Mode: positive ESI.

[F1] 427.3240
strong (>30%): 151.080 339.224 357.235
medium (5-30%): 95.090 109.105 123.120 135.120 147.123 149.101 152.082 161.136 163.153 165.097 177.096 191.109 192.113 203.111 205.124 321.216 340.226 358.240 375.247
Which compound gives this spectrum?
Best ion formula, uncertain: C28H43O3+. Some main peaks are unassigned, so the spectrum may be mixed. Eluted at 438 s.

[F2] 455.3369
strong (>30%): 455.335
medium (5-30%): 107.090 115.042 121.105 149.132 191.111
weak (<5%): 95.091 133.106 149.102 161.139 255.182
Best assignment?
Best ion formula, uncertain: C24H48NaO6+. A better scan would help confirm this. Eluted at 440 s.

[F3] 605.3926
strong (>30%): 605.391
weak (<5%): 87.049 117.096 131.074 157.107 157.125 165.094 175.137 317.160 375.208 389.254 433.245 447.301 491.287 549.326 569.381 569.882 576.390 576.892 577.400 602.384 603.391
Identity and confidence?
Losses from the precursor: CO to 577.400. Eluted at 466 s.

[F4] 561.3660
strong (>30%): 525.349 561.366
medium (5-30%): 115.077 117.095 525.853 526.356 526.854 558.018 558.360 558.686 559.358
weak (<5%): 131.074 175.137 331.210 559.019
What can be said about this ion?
Losses from the precursor: 2 H2O to 525.349. Eluted at 470 s.

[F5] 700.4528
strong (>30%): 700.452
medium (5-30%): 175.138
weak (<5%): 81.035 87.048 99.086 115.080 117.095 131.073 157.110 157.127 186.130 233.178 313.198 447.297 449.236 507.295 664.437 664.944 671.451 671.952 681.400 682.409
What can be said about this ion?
Losses from the precursor: 2 H2O to 664.437. Eluted at 473 s.

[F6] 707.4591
strong (>30%): 707.459 [precursor]
weak (<5%): 87.048 103.043 115.081 117.095 157.109 157.125 175.136 233.179 255.158 [C12H24NaO4+] 313.206 347.170 389.253 405.212 [C17H34NaO9+] 447.298 463.253 [C20H40NaO10+] 521.295 [C23H46NaO11+ loss of C11H22O2] 579.342 [C26H52NaO12+ loss of C8H16O] 637.378 [C29H58NaO13+ loss of C5H10] 638.384 678.455 695.419
Which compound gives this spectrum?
Best ion formula, uncertain: C34H68NaO13+. A better scan would help confirm this. Confidence 0.60. Eluted at 488 s.

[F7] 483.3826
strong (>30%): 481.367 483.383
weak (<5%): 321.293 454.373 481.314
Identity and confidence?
Best ion formula, uncertain: C30H52NaO3+. Eluted at 488 s.

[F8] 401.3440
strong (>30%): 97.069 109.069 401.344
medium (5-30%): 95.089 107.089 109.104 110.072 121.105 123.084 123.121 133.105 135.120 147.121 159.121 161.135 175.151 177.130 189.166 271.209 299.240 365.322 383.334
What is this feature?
Ion C27H45O2+, likely [M+H]+ of C27H44O2; structure open. Some main peaks are unassigned, so the spectrum may be mixed. Eluted at 492 s.

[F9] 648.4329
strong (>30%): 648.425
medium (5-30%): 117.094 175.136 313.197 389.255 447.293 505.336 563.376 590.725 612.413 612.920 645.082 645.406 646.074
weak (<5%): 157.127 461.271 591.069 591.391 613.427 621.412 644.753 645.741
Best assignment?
Losses from the precursor: 2 H2O to 612.413. Eluted at 516 s.

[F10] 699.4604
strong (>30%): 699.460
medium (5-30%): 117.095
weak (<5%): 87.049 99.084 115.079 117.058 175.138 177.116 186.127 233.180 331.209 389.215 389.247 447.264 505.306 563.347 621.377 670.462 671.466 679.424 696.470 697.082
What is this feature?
Losses from the precursor: CO to 671.466. Eluted at 517 s.

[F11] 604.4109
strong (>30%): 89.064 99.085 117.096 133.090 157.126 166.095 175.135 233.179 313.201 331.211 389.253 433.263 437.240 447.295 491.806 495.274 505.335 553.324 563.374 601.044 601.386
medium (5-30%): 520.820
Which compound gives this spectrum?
Best ion formula, uncertain: C28H62NO10S+. The call may need more than this one scan. Eluted at 519 s.

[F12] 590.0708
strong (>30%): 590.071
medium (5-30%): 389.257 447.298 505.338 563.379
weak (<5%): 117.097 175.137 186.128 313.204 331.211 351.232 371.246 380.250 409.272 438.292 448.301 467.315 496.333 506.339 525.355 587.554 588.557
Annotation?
Reads as inorganic or metal-containing ion. A better scan would help confirm this. Confidence 0.78. Eluted at 603 s.

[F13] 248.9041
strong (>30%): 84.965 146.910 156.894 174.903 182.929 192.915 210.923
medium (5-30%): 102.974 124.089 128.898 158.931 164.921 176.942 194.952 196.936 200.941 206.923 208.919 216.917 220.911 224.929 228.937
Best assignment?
Reads as inorganic or metal-containing ion. Confidence 0.80. Eluted at 748 s.

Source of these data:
Organism: Mus musculus
MS platform: impact
Preparation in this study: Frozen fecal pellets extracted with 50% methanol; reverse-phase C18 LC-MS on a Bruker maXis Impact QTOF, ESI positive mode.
Infection phase: post
Extract: 50% methanol
Material: feces
Health: healthy
Method: LC-MS C18 positive ESI, maXis Impact
Time: day 21 post-infection
Treatment: uninfected control
Latitude and longitude as deposited: 32.84 N, 117.26 W
